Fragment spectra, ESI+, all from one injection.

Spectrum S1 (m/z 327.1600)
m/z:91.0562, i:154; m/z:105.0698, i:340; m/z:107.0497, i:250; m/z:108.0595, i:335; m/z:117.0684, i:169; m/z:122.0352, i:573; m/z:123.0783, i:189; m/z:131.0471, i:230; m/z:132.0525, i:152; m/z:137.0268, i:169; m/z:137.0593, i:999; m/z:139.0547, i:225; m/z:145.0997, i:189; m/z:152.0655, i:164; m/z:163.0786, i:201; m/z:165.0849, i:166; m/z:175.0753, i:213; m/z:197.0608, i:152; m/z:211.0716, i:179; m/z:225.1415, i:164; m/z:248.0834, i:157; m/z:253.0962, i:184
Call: Likely formula C20H22O4 ([M+H]+, ion C20H23O4+). Some main peaks are unassigned, so the spectrum may be mixed. It comes off at 197 s.

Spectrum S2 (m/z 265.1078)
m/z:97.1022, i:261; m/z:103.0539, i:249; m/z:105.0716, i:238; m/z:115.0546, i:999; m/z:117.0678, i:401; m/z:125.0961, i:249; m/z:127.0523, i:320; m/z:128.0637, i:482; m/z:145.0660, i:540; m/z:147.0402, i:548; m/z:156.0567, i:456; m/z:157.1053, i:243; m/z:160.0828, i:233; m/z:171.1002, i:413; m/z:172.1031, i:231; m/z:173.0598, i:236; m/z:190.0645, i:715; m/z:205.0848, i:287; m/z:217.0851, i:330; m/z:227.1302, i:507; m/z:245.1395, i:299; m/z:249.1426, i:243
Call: Tentative composition C14H17O5+. Some main peaks are unassigned, so the spectrum may be mixed. It comes off at 198 s.

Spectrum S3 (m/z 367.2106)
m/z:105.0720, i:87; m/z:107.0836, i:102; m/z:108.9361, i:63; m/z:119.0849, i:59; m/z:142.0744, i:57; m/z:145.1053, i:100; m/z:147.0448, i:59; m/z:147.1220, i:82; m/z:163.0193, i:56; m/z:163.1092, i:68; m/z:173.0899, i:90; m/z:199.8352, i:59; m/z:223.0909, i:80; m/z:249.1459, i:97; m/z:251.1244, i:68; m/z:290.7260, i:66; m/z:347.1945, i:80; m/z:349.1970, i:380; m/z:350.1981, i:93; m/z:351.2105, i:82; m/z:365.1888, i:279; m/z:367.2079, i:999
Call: Tentative composition C18H32NaO6+. This scan alone may not settle the call. It comes off at 208 s.

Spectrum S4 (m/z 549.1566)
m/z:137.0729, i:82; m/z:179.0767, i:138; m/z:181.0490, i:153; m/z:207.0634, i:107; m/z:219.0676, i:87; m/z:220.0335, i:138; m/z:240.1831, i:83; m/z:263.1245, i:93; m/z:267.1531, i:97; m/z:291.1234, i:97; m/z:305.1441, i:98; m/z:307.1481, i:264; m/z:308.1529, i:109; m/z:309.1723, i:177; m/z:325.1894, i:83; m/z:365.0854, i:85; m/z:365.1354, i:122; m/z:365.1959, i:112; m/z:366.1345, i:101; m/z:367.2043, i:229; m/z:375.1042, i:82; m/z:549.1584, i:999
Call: Tentative composition C24H30NaO13+. This scan alone may not settle the call. It comes off at 210 s.

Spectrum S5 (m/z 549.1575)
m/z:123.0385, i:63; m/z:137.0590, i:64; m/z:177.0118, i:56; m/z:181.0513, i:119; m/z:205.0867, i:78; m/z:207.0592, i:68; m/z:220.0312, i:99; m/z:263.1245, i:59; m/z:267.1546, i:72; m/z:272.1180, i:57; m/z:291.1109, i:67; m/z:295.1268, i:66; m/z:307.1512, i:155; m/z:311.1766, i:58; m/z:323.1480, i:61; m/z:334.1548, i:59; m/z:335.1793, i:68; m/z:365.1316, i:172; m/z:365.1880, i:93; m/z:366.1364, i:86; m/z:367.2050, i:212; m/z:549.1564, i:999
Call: Tentative composition C24H30NaO13+. This scan alone may not settle the call. It comes off at 211 s.

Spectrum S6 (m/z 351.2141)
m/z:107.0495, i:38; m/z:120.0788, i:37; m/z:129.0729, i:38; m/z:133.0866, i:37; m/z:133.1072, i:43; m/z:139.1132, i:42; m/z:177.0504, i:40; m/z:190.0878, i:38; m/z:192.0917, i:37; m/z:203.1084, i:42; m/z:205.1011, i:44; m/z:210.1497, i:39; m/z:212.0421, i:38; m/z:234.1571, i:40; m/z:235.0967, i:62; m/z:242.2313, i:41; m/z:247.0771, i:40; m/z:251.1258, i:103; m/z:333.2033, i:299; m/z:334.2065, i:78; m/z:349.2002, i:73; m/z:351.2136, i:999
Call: Precursor loses H2O to 333.2033. Fragments with one fitting formula: 133.0866 C6H13O3+, 107.0495 C7H7O+. It comes off at 215 s.

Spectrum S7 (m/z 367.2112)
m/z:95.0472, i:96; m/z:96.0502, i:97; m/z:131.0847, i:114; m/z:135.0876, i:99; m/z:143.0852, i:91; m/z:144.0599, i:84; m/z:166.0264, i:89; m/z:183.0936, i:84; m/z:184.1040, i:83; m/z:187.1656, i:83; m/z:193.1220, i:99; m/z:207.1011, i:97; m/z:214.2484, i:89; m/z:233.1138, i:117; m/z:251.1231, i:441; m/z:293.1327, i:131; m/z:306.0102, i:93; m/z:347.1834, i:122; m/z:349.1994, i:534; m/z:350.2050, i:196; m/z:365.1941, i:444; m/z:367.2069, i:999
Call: Precursor loses H2O to 349.1994. Fragments with one fitting formula: 143.0852 C11H11+, 131.0847 C10H11+. It comes off at 215 s.

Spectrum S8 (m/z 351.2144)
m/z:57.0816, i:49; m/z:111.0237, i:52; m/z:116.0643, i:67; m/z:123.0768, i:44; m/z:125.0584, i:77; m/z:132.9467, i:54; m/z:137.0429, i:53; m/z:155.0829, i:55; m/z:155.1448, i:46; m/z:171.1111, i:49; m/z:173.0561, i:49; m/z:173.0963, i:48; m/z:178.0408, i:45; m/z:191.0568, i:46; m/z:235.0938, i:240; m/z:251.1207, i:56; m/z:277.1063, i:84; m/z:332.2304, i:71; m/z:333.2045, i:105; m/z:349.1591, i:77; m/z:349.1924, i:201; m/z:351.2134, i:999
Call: Precursor loses H2O to 333.2045. It comes off at 218 s.

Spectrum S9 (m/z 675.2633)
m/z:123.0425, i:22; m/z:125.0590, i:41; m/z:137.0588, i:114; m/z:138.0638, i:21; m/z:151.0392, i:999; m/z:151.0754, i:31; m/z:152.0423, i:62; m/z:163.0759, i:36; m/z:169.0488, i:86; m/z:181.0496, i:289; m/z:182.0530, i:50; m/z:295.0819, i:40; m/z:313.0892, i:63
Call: Tentatively COc1cc(CC(CO)C(CO)Cc2ccc(OC3OC(COC(=O)c4ccc(O)c(OC)c4)C(O)C(O)C3O)c(OC)c2)ccc1O or a related isomer (C34H42O14, [M+H]+). Class: Lignan glycosides. It comes off at 222 s.
Annotated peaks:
  m/z 181.0496 C9H9O4+
  m/z 169.0488 C8H9O4+
  m/z 151.0392 C8H7O3+
  m/z 137.0588 C8H9O2+
  m/z 125.0590 C7H9O2+
Structure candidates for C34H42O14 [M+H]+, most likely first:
  COc1cc(CC(CO)C(CO)Cc2ccc(OC3OC(COC(=O)c4ccc(O)c(OC)c4)C(O)C(O)C3O)c(OC)c2)ccc1O (41%)
  other (59%)

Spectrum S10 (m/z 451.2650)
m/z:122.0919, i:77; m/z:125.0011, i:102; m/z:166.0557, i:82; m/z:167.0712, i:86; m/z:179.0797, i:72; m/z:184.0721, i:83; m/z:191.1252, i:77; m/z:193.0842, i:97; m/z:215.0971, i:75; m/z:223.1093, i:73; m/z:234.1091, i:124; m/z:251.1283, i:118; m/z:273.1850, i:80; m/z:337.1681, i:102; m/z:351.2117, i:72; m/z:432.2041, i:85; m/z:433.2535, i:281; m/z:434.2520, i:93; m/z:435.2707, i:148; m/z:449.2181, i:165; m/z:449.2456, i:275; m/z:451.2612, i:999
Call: Precursor loses H2O to 433.2535. It comes off at 222 s.

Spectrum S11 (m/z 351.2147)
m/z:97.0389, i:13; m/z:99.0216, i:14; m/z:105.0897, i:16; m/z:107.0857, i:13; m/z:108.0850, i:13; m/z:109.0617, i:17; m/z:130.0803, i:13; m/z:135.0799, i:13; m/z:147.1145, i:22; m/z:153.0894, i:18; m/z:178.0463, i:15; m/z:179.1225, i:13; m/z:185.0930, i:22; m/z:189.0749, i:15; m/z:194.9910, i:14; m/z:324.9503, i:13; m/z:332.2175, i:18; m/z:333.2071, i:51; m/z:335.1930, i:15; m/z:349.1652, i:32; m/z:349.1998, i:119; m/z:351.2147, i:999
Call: Tentative composition C20H31O5+. This spectrum alone may not be enough to confirm it. It comes off at 229 s.

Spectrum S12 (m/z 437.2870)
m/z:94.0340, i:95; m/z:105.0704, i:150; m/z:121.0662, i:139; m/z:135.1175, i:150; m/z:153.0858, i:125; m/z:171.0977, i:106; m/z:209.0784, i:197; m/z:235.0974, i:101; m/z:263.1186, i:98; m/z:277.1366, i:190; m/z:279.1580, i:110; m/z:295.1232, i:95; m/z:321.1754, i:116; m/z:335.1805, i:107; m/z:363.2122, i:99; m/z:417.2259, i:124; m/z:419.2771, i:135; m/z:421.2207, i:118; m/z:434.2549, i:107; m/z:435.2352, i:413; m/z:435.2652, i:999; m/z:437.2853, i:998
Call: Precursor loses H2O to 419.2771. Fragments with one fitting formula: 135.1175 C10H15+, 105.0704 C8H9+. It comes off at 237 s.

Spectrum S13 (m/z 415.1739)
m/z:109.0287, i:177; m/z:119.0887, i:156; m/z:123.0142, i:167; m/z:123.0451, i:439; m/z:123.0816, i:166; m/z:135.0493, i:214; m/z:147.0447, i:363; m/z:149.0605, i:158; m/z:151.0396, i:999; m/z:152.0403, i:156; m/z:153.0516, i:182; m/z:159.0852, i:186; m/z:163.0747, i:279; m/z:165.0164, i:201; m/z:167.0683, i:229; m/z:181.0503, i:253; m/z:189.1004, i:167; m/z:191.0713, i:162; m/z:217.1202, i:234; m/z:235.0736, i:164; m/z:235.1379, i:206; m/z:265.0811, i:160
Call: Tentative composition C23H27O7+. Some main peaks are unassigned, so the spectrum may be mixed. It comes off at 238 s.

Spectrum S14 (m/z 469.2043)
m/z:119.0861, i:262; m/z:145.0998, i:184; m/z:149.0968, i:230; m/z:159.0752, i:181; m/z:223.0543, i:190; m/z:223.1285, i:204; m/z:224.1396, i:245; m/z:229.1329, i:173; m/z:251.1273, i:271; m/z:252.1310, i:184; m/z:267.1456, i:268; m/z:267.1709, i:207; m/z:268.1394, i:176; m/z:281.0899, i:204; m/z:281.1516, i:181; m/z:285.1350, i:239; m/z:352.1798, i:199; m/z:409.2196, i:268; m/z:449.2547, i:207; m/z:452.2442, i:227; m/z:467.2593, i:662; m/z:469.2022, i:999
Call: Precursor loses C12H20O10 to 145.0998. Fragments with one fitting formula: 149.0968 C10H13O+, 119.0861 C9H11+. It comes off at 239 s.

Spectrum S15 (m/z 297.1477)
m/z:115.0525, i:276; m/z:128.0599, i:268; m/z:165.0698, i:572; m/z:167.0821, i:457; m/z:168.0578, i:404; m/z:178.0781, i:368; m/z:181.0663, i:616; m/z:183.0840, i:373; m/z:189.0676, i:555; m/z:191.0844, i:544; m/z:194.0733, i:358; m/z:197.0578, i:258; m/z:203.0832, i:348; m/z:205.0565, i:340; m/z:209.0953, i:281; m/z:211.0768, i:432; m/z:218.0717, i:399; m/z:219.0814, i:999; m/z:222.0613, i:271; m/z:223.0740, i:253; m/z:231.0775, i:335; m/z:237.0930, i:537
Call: Likely formula C19H20O3 ([M+H]+, ion C19H21O3+). It comes off at 241 s.

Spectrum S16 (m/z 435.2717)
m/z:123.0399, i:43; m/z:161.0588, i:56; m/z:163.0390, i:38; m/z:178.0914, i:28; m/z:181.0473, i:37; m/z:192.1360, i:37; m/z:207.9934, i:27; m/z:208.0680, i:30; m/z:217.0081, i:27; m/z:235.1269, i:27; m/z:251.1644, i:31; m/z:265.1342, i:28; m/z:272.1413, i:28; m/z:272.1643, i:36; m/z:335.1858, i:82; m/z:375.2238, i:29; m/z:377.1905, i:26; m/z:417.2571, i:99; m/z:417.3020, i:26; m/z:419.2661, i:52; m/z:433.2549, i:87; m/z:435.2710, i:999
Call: Candidate ion formulas, none certain: C20H39N2O8+ (score 0.11, explains 65%). It comes off at 244 s.

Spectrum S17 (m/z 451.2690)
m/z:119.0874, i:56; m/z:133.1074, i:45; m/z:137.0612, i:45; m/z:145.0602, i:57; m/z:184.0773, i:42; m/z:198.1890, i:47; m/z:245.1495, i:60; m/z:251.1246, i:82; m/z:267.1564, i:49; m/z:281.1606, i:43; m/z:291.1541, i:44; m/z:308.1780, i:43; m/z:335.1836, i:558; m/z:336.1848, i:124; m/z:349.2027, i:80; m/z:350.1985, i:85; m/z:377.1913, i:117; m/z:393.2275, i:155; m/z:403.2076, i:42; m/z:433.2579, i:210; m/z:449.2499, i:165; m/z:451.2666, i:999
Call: Precursor loses H2O to 433.2579. Fragments with one fitting formula: 145.0602 C5H9N2O3+. It comes off at 244 s.

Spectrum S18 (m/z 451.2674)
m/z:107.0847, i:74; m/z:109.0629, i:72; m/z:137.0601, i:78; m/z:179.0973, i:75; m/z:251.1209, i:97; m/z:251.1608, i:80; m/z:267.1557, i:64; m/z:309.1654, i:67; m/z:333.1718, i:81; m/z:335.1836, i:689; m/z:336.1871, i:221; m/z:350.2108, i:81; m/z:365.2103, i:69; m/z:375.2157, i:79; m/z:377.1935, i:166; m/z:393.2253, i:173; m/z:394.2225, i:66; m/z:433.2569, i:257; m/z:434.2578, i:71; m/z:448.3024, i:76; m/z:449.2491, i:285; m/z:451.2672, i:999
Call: Precursor loses H2O to 433.2569. Fragments with one fitting formula: 107.0847 C8H11+. It comes off at 246 s.

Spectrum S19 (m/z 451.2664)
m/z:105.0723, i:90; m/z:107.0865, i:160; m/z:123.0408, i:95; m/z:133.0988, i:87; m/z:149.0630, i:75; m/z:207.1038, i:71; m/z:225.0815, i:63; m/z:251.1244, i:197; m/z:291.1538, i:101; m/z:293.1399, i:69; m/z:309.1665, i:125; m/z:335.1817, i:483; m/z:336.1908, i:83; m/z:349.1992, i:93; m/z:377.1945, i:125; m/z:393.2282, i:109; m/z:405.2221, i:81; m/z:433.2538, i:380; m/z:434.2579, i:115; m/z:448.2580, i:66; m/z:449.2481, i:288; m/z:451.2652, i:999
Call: Precursor loses H2O to 433.2538. It comes off at 247 s.

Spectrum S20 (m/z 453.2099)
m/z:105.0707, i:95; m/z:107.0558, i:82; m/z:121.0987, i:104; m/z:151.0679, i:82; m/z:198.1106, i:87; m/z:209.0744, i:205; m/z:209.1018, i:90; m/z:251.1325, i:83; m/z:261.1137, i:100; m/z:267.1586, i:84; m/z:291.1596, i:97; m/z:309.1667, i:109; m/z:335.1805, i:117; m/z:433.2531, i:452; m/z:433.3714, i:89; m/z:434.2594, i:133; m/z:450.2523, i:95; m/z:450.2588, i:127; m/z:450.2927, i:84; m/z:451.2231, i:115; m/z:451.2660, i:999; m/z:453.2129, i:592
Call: Fragments with one fitting formula: 105.0707 C8H9+. It comes off at 251 s.

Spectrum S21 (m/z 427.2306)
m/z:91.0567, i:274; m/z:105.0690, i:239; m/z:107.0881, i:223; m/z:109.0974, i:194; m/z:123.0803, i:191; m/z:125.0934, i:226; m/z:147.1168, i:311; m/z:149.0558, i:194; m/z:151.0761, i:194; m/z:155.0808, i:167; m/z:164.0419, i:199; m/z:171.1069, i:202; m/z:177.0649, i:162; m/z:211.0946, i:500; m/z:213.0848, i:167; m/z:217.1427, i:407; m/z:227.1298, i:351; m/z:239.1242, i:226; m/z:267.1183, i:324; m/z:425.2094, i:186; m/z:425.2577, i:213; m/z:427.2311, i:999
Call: Tentative composition C20H36NaO8+. This ion alone may not settle the call. It comes off at 253 s.

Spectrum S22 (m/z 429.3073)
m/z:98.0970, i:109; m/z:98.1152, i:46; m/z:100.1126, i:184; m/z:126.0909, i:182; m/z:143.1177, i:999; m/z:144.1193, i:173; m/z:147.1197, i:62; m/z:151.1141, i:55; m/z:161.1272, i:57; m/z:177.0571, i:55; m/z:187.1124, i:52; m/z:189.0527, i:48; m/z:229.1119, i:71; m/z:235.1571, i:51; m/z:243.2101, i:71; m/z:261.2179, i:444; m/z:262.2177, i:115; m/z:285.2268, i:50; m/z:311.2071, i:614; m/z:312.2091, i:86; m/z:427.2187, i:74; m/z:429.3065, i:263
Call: Candidate ion formulas, none certain: C21H41N4O5+ (score 0.09, explains 73%). Fragments with one fitting formula: 100.1126 C6H14N+, 98.0970 C6H12N+. It comes off at 258 s.

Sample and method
Study organism: Homo sapiens
Instrument: maXis
Study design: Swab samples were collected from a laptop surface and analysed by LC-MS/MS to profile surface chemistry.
Preparation in this study: Swabs of laptop surface extracted and analysed by LC-MS/MS on a Bruker maXis instrument.
Setting: laptop surface
Material: laptop surface swab
Project: laptop v3
